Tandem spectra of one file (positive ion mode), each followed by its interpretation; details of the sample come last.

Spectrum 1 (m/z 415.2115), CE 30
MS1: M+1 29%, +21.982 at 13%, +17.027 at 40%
203.9890 ... 12
170.9211 ... 12
135.0638 ... 12
119.0851 ... 100 "C9H11+"
104.0637 ... 11
Assignment: Tentative composition C24H31O6+. Confidence 0.68. Retention 22.6 min.
Candidates for C24H32O7 [M+H-H2O]+, with the chance of each: Schizandrin, COc1cc2c(c(OC)c1OC)-c1c(cc(OC)c(OC)c1OC)CC(C)(O)C(C)C2 26% | none of these 74%

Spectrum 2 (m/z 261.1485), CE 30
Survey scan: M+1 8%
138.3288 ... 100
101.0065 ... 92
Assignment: Tentative composition C16H21O3+. This ion alone may not settle the call. Much of the strong signal is not assigned to this ion. Retention 22.6 min.

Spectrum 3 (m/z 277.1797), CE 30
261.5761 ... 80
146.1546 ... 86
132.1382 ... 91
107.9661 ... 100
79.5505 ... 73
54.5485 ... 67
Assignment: Tentative composition C17H25O3+. This ion alone may not settle the call. Much of the strong signal is not assigned to this ion. The spectrum may be mixed. Retention 22.6 min.

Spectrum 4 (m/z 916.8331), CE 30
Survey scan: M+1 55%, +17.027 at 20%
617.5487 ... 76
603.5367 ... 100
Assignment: Ion formula C58H110NO6+; adduct and structure open. A better scan would help confirm this. Retention 22.5 min.

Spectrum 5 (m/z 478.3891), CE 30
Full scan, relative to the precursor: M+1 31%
88.1120 ... 100 "C5H14N+"
Assignment: Tentative composition C29H52NO4+. Likely class: Steroids and steroid derivatives. A better scan would help confirm this. Confidence 0.90. Retention 22.5 min.

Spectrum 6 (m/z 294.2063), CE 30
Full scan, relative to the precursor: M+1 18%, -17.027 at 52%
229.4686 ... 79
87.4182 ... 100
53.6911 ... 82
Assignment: Tentative composition C17H28NO3+. A better scan would help confirm this. Much of the strong signal is not assigned to this ion. Retention 22.6 min.

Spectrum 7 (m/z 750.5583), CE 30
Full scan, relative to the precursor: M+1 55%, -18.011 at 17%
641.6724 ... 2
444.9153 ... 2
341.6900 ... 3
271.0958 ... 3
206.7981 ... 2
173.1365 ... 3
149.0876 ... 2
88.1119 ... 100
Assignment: Fragments with one fitting formula: 88.1119 C5H14N+. Formula candidates: C47H77NO4P+ (score 0.24, explains 55%). Retention 22.5 min.

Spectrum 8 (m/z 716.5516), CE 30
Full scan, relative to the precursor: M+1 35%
133.0856 ... 100 "C6H13O3+"
119.3593 ... 20
89.0596 ... 70 "C4H9O2+"
Assignment: Ion C36H78NO12+, likely [M+NH4]+ of C36H74O12; structure open. Likely class: Organooxygen compounds. A better scan would help confirm this. Confidence 0.82. Retention 22.6 min.
Candidates for C36H74O12 [M+NH4]+, with the chance of each: CCCCCCCCCCCCCCOCCOCCOCCOCCOCCOCCOCCOCCOCCOCCOCCO 42% | none of these 58%

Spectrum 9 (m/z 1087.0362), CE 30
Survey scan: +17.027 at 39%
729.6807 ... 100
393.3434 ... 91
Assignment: Tentative composition C70H136NO6+. A better scan would help confirm this. Confidence 0.70. Retention 22.6 min.

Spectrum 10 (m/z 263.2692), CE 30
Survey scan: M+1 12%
146.1543 ... 16 "C8H20NO+ (loss of C6H15NO)"
132.1381 ... 100 "C7H18NO+ (loss of C7H17NO)"
118.1229 ... 6 "C6H16NO+ (loss of C8H19NO)"
110.9400 ... 5
Assignment: Tentative composition C14H35N2O2+. A better scan would help confirm this. Confidence 0.73. Retention 22.6 min.

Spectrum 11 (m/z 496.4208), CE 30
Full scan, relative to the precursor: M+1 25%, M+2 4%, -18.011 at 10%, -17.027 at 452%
283.1745 ... 58 "C12H27O7+"
278.0537 ... 13
270.7712 ... 15
209.9915 ... 11
177.1136 ... 14
133.0854 ... 78
108.8557 ... 14
106.1160 ... 12
89.0595 ... 100
84.8697 ... 12
Assignment: Ion C26H58NO7+, likely [M+NH4]+ of C26H54O7; structure open. Confidence 0.89. Retention 22.6 min.
Candidates for C26H54O7 [M+NH4]+, with the chance of each: 3,6,9,12,15,18-Hexaoxadotriacontan-1-ol, CCCCCCCCCCCCCCOCCOCCOCCOCCOCCOCCO 30% | CCCCCCCCCCCCC(C)OCCOCCOCCOCCOCCOCCO (in silico) 7% | none of these 63%

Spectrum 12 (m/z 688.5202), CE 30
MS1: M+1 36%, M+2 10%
402.1181 ... 19
208.0687 ... 20
189.8629 ... 21
177.1124 ... 36 "C8H17O4+"
133.0863 ... 91 "C6H13O3+"
89.0594 ... 100 "C4H9O2+"
73.9715 ... 18
Assignment: [M+NH4]+ of C34H70O12; a weak lead is CCCCCCCCCCCCOCCOCCOCCOCCOCCOCCOCCOCCOCCOCCOCCO or something close to it. Likely class: Organooxygen compounds. Confidence 0.66. Retention 22.6 min.
Candidates for C34H70O12 [M+NH4]+, with the chance of each: CCCCCCCCCCCCOCCOCCOCCOCCOCCOCCOCCOCCOCCOCCOCCO 66% | none of these 34%

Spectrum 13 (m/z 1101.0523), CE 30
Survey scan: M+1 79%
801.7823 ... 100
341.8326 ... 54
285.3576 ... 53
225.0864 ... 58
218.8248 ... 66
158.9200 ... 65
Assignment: Tentative composition C71H138NO6+. A better scan would help confirm this. Much of the strong signal is not assigned to this ion. Retention 22.6 min.

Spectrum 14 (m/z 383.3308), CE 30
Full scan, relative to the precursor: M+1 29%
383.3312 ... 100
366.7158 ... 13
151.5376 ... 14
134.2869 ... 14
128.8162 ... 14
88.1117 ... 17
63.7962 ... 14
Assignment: Ion formula C27H43O+; adduct and structure open. A better scan would help confirm this. Retention 22.6 min.

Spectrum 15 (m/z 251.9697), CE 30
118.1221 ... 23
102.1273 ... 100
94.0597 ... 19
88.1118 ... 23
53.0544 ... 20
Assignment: Not annotated. The spectrum may be mixed. Retention 22.5 min.

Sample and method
Sample origin: Caenorhabditis elegans
Instrument: Thermo Orbitrap ID-X Tribrid
Time: day 1 adult
Material: whole worms (day 1 adults)
Genotype: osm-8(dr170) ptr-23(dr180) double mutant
Method: positive mode lipidomics, C18
Medium: NGM plates with OP50, 51 mM NaCl
Sample metadata: sample source: C.Elegans tissue
Title: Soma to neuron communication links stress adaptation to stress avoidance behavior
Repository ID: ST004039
